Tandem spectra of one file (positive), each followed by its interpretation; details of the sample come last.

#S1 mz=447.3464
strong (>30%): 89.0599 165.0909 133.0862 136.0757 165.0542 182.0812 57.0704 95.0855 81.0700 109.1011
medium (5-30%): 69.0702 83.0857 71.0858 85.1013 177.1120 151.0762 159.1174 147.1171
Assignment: Best ion formula, uncertain: C28H47O4+. Estimated probability 0.55. Eluted at 331 s.
Fragment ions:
165.0909 = C10H13O2+
165.0542 = C9H9O3+
159.1174 = C12H15+
151.0762 = C9H11O2+
147.1171 = C11H15+
109.1011 = C8H13+
95.0855 = C7H11+
85.1013 = C6H13+
83.0857 = C6H11+
81.0700 = C6H9+
71.0858 = C5H11+
69.0702 = C5H9+
57.0704 = C4H9+

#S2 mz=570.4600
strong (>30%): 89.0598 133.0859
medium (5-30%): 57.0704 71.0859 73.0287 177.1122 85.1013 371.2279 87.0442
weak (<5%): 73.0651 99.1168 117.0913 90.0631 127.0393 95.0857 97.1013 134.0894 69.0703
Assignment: Tentatively CCCCCCCCCCCCCOCCOCCOCCOCCOCCOCCOCCOCCO or a related isomer (C29H60O9, [M+NH4]+). Estimated probability 0.53. Eluted at 331 s.
Fragment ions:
371.2279 = C16H35O9+
177.1122 = C8H17O4+
133.0859 = C6H13O3+
127.0393 = C6H7O3+
117.0913 = C6H13O2+
99.1168 = C7H15+
89.0598 = C4H9O2+
87.0442 = C4H7O2+
85.1013 = C6H13+
73.0651 = C4H9O+
73.0287 = C3H5O2+
71.0859 = C5H11+
57.0704 = C4H9+
Possible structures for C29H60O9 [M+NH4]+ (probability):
CCCCCCCCCCCCCOCCOCCOCCOCCOCCOCCOCCOCCO (0.53)
CC(C)CCCCCCCCCCOCCOCCOCCOCCOCCOCCOCCOCCO (0.05)
CCCCCCCCCCCC(C)OCCOCCOCCOCCOCCOCCOCCOCCO (0.04)
not listed (0.38)

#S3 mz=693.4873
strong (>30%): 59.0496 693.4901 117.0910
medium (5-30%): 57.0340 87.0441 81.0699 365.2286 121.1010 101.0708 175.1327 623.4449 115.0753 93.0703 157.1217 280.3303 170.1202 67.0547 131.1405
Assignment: Tentative formulas, best first: C47H65O4+ 0.19. Small ions: 121.1010 C9H13+, 101.0708 C4H9N2O+, 93.0703 C7H9+, 87.0441 C4H7O2+, 81.0699 C6H9+, 67.0547 C5H7+, 59.0496 C3H7O+, 57.0340 C3H5O+. Eluted at 331 s.

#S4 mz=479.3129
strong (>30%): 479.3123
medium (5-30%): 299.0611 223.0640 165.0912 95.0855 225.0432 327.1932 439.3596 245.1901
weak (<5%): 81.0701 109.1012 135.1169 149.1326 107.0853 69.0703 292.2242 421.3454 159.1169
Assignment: Likely siloxane background ion. Estimated probability 0.95. Eluted at 331 s.

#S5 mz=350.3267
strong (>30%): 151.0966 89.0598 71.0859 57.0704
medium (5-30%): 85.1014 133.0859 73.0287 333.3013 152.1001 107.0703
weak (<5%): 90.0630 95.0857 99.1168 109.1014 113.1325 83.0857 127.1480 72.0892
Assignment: Tentatively 2-[2-(2-tridecoxyethoxy)ethoxy]ethanol, CCCCCCCCCCCCCOCCOCCOCCO or a related isomer (C19H40O4, [M+NH4]+). Estimated probability 0.59. Eluted at 332 s.
Fragment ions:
333.3013 = C19H41O4+
151.0966 = C6H15O4+
107.0703 = C4H11O3+
85.1014 = C6H13+
73.0287 = C3H5O2+
71.0859 = C5H11+
57.0704 = C4H9+
Possible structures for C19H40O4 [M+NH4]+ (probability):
2-[2-(2-tridecoxyethoxy)ethoxy]ethanol, CCCCCCCCCCCCCOCCOCCOCCO (0.59)
2-[2-[2-(11-methyldodecoxy)ethoxy]ethoxy]ethanol, CC(C)CCCCCCCCCCOCCOCCOCCO (0.07)
not listed (0.34)

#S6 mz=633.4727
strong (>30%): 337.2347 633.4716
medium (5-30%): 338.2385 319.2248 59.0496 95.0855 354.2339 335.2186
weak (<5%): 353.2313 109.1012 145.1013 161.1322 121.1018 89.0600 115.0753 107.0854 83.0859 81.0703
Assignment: Best ion formula, uncertain: C36H66NaO7+. Estimated probability 0.71. Eluted at 333 s.
Fragment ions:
633.4716 = precursor
337.2347 = C18H34NaO4+
335.2186 = C18H32NaO4+
95.0855 = C7H11+
59.0496 = C3H7O+
Possible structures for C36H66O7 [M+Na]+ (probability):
CCCCCC=CCC(O)C(O)CCCCCCCC(=O)OC(CCCCCCCC(=O)O)C(O)CC=CCCCCC (in silico) (0.06)
CCCCCC=CCC(O)C(O)CCCCCCCC(=O)OC(CC=CCCCCC)C(O)CCCCCCCC(=O)O (in silico) (0.03)
CCCCCCC(O)CC=CCCCCCCC(O)C(=O)OC(CCCCCCC=CCC(O)CCCCCC)C(=O)O (in silico) (0.03)
not listed (0.88)

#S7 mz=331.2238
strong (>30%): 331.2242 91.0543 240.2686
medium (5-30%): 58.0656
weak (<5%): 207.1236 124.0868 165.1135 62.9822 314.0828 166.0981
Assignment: Tentatively the lipid FA 18:3;O methyl ester (C19H32O3, [M+Na]+). This ion alone may not settle the call. Estimated probability 0.60. Eluted at 333 s.
Fragment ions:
331.2242 = precursor
91.0543 = C7H7+

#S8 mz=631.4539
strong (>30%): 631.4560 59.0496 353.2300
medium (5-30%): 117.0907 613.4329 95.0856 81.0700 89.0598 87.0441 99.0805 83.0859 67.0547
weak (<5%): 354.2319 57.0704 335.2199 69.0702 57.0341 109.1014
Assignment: Best ion formula, uncertain: C36H64NaO7+. Estimated probability 0.50. Eluted at 334 s.
Fragment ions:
631.4560 = precursor
117.0907 = C6H13O2+
109.1014 = C8H13+
99.0805 = C6H11O+
95.0856 = C7H11+
87.0441 = C4H7O2+
83.0859 = C6H11+
81.0700 = C6H9+
69.0702 = C5H9+
67.0547 = C5H7+
59.0496 = C3H7O+
57.0704 = C4H9+
57.0341 = C3H5O+

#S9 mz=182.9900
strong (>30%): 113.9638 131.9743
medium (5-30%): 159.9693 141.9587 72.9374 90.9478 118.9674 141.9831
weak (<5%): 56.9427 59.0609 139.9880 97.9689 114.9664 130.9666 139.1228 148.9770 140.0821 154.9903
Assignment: Likely inorganic or metal-containing ion. Estimated probability 0.80. Eluted at 334 s.

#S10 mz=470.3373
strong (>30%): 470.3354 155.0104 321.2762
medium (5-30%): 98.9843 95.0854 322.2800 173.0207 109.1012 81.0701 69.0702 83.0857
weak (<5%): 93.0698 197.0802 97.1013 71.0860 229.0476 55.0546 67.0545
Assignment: Small ions: 109.1012 C8H13+, 97.1013 C7H13+, 95.0854 C7H11+, 93.0698 C7H9+, 83.0857 C6H11+, 81.0701 C6H9+, 71.0860 C5H11+, 69.0702 C5H9+, 67.0545 C5H7+, 55.0546 C4H7+. Eluted at 335 s.

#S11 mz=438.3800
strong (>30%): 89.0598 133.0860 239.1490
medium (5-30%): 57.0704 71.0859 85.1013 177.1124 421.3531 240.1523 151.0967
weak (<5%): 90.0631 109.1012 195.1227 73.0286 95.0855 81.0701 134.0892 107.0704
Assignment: Ion C23H52NO6+, likely [M+NH4]+ of C23H48O6; structure open. Class: Organooxygen compounds. Estimated probability 0.88. Eluted at 335 s.
Fragment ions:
421.3531 = C23H49O6+
239.1490 = C10H23O6+
151.0967 = C6H15O4+
109.1012 = C8H13+
85.1013 = C6H13+
71.0859 = C5H11+
57.0704 = C4H9+
Possible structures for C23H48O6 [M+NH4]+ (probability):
2-[2-[2-[2-(2-tridecoxyethoxy)ethoxy]ethoxy]ethoxy]ethanol, CCCCCCCCCCCCCOCCOCCOCCOCCOCCO (0.13)
CCCCCCCCCCCC(C)OCCOCCOCCOCCOCCO (in silico) (0.08)
CCCCCCCC(CCCCC)OCCOCCOCCOCCOCCO (0.03)
not listed (0.76)

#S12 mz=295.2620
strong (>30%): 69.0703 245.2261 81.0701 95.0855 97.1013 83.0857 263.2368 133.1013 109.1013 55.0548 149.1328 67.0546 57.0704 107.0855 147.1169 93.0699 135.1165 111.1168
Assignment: Tentatively the lipid FA 18:1;O methyl ester (C19H36O3, [M+H-H2O]+). Estimated probability 0.66. Eluted at 335 s.
Fragment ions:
263.2368 = C18H31O+
245.2261 = C18H29+
149.1328 = C11H17+
147.1169 = C11H15+
135.1165 = C10H15+
133.1013 = C10H13+
111.1168 = C8H15+
109.1013 = C8H13+
107.0855 = C8H11+
97.1013 = C7H13+
95.0855 = C7H11+
93.0699 = C7H9+
83.0857 = C6H11+
81.0701 = C6H9+
69.0703 = C5H9+
67.0546 = C5H7+
57.0704 = C4H9+
55.0548 = C4H7+

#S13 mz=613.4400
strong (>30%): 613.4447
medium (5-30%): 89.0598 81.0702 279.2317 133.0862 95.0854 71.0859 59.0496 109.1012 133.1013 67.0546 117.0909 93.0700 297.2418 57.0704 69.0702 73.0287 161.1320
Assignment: Ion C36H62NaO6+, likely [M+Na]+ of C36H62O6; structure open. Estimated probability 0.76. Eluted at 336 s.
Fragment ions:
613.4447 = precursor
161.1320 = C12H17+
133.1013 = C10H13+
117.0909 = C6H13O2+
109.1012 = C8H13+
95.0854 = C7H11+
93.0700 = C7H9+
81.0702 = C6H9+
73.0287 = C3H5O2+
71.0859 = C5H11+
69.0702 = C5H9+
67.0546 = C5H7+
59.0496 = C3H7O+
57.0704 = C4H9+

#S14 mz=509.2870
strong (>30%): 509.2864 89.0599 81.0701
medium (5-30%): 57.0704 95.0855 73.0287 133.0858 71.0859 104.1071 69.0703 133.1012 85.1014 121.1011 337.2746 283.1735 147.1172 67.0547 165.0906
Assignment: Small ions: 147.1172 C11H15+, 133.1012 C10H13+, 121.1011 C9H13+, 104.1071 C5H14NO+, 95.0855 C7H11+, 89.0599 C4H9O2+, 85.1014 C6H13+, 81.0701 C6H9+, 73.0287 C3H5O2+, 71.0859 C5H11+, 69.0703 C5H9+, 67.0547 C5H7+, 57.0704 C4H9+. Commonly read as 104.1071 (choline), 89.0599 (polyethylene glycol unit), though other structures fit. Eluted at 336 s.

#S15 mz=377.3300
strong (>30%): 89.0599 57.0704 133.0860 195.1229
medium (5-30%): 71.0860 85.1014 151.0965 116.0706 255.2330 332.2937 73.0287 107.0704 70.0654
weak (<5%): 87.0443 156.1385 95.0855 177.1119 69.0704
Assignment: Ion C21H45O5+, likely [M+H]+ of C21H44O5; structure open. Estimated probability 0.73. Eluted at 336 s.
Fragment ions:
195.1229 = C8H19O5+
151.0965 = C6H15O4+
107.0704 = C4H11O3+
87.0443 = C4H7O2+
85.1014 = C6H13+
73.0287 = C3H5O2+
71.0860 = C5H11+
57.0704 = C4H9+
Possible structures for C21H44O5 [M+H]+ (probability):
2-[2-[2-(2-tridecoxyethoxy)ethoxy]ethoxy]ethanol, CCCCCCCCCCCCCOCCOCCOCCOCCO (0.44)
not listed (0.56)

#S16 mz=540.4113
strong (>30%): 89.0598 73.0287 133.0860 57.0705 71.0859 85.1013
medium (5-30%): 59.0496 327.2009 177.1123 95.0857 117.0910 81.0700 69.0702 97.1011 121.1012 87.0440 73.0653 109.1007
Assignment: Ion C27H58NO9+, likely [M+NH4]+ of C27H54O9; structure open. Estimated probability 0.80. Eluted at 337 s.
Fragment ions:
327.2009 = C14H31O8+
177.1123 = C8H17O4+
133.0860 = C6H13O3+
121.1012 = C9H13+
117.0910 = C6H13O2+
109.1007 = C8H13+
97.1011 = C7H13+
95.0857 = C7H11+
89.0598 = C4H9O2+
87.0440 = C4H7O2+
85.1013 = C6H13+
81.0700 = C6H9+
73.0653 = C4H9O+
73.0287 = C3H5O2+
71.0859 = C5H11+
69.0702 = C5H9+
59.0496 = C3H7O+
57.0705 = C4H9+
Possible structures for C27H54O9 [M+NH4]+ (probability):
CCCCCCCCCCCCC(=O)OCCOCCOCCOCCOCCOCCOCCO (in silico) (0.12)
not listed (0.88)

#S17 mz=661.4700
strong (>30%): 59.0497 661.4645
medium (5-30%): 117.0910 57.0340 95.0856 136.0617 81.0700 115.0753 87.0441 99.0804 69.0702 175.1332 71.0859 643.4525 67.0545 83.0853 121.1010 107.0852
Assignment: Best ion formula, uncertain: C37H66NaO8+. This ion alone may not settle the call. Estimated probability 0.59. Eluted at 337 s.
Fragment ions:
661.4645 = precursor
643.4525 = C37H64NaO7+
175.1332 = C9H19O3+
121.1010 = C9H13+
117.0910 = C6H13O2+
115.0753 = C6H11O2+
107.0852 = C8H11+
99.0804 = C6H11O+
95.0856 = C7H11+
87.0441 = C4H7O2+
83.0853 = C6H11+
81.0700 = C6H9+
71.0859 = C5H11+
69.0702 = C5H9+
67.0545 = C5H7+
59.0497 = C3H7O+
57.0340 = C3H5O+

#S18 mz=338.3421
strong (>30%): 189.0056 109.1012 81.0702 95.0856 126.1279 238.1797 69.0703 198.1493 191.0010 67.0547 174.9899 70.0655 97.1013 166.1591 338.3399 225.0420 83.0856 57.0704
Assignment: Composition C22H44NO+; not identified further. Estimated probability 1.00. Eluted at 338 s.
Fragment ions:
338.3399 = precursor
166.1591 = C11H20N+
126.1279 = C8H16N+
109.1012 = C8H13+
97.1013 = C7H13+
95.0856 = C7H11+
83.0856 = C6H11+
81.0702 = C6H9+
70.0655 = C4H8N+
69.0703 = C5H9+
67.0547 = C5H7+
57.0704 = C4H9+

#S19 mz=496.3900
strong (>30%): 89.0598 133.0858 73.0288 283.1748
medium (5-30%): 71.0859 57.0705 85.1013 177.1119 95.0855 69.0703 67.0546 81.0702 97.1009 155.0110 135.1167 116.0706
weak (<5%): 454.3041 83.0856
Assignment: Small ions: 135.1167 C10H15+, 116.0706 C5H10NO2+, 97.1009 C7H13+, 95.0855 C7H11+, 89.0598 C4H9O2+, 85.1013 C6H13+, 81.0702 C6H9+, 73.0288 C3H5O2+, 71.0859 C5H11+, 69.0703 C5H9+, 67.0546 C5H7+, 57.0705 C4H9+. Commonly read as 89.0598 (polyethylene glycol unit), though other structures fit. Eluted at 338 s.

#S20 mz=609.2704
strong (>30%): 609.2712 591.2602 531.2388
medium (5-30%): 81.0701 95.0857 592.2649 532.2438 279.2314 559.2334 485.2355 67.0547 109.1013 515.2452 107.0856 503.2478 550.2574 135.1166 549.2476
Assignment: Best ion formula, uncertain: C35H37N4O6+. Estimated probability 0.55. Eluted at 339 s.
Fragment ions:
609.2712 = precursor
591.2602 = C35H35N4O5+
559.2334 = C34H31N4O4+
549.2476 = C33H33N4O4+
531.2388 = C33H31N4O3+
503.2478 = C32H31N4O2+
135.1166 = C10H15+
109.1013 = C8H13+
107.0856 = C8H11+
95.0857 = C7H11+
81.0701 = C6H9+
67.0547 = C5H7+

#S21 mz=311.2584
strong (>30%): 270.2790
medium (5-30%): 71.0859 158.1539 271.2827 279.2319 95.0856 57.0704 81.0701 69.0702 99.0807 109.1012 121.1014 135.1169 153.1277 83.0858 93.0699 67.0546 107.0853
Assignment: Composition C19H35O3+; not identified further. Estimated probability 1.00. Eluted at 339 s.
Fragment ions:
279.2319 = C18H31O2+
153.1277 = C10H17O+
135.1169 = C10H15+
121.1014 = C9H13+
109.1012 = C8H13+
107.0853 = C8H11+
99.0807 = C6H11O+
95.0856 = C7H11+
93.0699 = C7H9+
83.0858 = C6H11+
81.0701 = C6H9+
71.0859 = C5H11+
69.0702 = C5H9+
67.0546 = C5H7+
57.0704 = C4H9+

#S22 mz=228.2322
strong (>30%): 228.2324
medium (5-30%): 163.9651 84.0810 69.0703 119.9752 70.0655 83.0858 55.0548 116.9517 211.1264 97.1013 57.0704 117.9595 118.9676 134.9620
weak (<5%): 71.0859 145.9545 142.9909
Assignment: Ion C14H30NO+, likely [M+H]+ of C14H29NO; structure open. Estimated probability 0.89. Eluted at 339 s.
Fragment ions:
228.2324 = precursor
97.1013 = C7H13+
84.0810 = C5H10N+
83.0858 = C6H11+
71.0859 = C5H11+
70.0655 = C4H8N+
69.0703 = C5H9+
57.0704 = C4H9+
55.0548 = C4H7+

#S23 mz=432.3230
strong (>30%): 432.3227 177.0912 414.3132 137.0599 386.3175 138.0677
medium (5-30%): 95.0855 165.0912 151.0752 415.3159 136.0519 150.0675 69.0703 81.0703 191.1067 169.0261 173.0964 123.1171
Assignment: Tentative formulas, best first: C25H42N3O3+ 0.89. The first would be C25H41N3O3 as [M+H]+. Assuming C25H42N3O3+: peaks explained: 414.3132 C25H40N3O2+, 386.3175 C24H40N3O+, 191.1067 C12H15O2+, 177.0912 C11H13O2+, 173.0964 C12H13O+, 165.0912 C10H13O2+, 151.0752 C9H11O2+, 137.0599 C8H9O2+, 123.1171 C9H15+, 95.0855 C7H11+, 81.0703 C6H9+, 69.0703 C5H9+. Neutral losses: H2O to 414.3132, CH2O2 to 386.3175. Eluted at 339 s.

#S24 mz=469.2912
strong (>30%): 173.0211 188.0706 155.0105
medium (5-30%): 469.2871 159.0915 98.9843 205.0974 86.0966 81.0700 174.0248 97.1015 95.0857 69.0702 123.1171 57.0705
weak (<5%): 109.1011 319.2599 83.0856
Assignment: Small ions: 159.0915 C10H11N2+, 123.1171 C9H15+, 97.1015 C7H13+, 95.0857 C7H11+, 86.0966 C5H12N+, 81.0700 C6H9+, 69.0702 C5H9+, 57.0705 C4H9+. Commonly read as 159.0915 (tryptophan immonium), though other structures fit. Eluted at 340 s.

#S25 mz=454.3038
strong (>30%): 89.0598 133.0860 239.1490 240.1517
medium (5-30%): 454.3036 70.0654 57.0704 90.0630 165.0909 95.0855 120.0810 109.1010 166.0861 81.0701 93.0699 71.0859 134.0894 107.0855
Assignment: Tentative formulas, best first: C21H44NO9+ 0.13. Small ions: 120.0810 C8H10N+, 109.1010 C8H13+, 107.0855 C8H11+, 95.0855 C7H11+, 93.0699 C7H9+, 89.0598 C4H9O2+, 81.0701 C6H9+, 71.0859 C5H11+, 70.0654 C4H8N+, 57.0704 C4H9+. Commonly read as 120.0810 (phenylalanine immonium), 89.0598 (polyethylene glycol unit), 70.0654 (proline immonium), though other structures fit. Eluted at 340 s.

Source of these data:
Sample origin: Mus musculus
MS platform: Q Exactive
Preparation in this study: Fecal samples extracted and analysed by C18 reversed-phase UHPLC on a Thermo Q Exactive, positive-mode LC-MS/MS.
Strain: C57BL/6N
Material: feces
Latitude and longitude as deposited: 42.06 N, 87.67 W
Medium: regular chow diet
Time: day 2 of sleep disruption
Treatment: sleep disruption
Method: C18 RP UHPLC, Q Exactive, positive mode
Dataset: ONR MouseStudy
Repository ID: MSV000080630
